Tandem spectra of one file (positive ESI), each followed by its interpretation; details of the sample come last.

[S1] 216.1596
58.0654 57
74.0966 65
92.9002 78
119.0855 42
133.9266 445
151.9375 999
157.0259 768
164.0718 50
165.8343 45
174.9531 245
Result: By mass alone: 74.0966 C4H12N+, 58.0654 C3H8N+. Retention time: 142 s.

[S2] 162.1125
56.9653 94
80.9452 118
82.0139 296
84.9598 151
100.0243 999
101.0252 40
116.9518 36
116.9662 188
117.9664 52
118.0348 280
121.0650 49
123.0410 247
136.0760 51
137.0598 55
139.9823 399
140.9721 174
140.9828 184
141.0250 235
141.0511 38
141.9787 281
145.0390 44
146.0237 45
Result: Ion formula probably C7H16NO3+. The call may need more than this one scan. Much of the strong signal is not assigned to this ion. Retention time: 38 s.

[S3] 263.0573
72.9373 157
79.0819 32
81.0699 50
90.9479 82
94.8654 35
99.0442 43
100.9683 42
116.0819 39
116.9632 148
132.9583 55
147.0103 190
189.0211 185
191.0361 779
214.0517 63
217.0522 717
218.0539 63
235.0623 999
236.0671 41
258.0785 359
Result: Probably not a sample metabolite as such: iron adduct ion, FeC9H19O5+. Confidence 0.91. Retention time: 182 s.

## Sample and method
Species: Mus musculus
Acquired on: Q Exactive
Study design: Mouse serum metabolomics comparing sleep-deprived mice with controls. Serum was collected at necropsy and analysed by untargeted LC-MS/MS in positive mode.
This injection: treatment: sleep deprivation; method: C18 reverse phase, positive mode, Q Exactive; material: serum; extract: methanol-water (4:1); strain: C57BL/6N
Title: ONR Primary - plasma
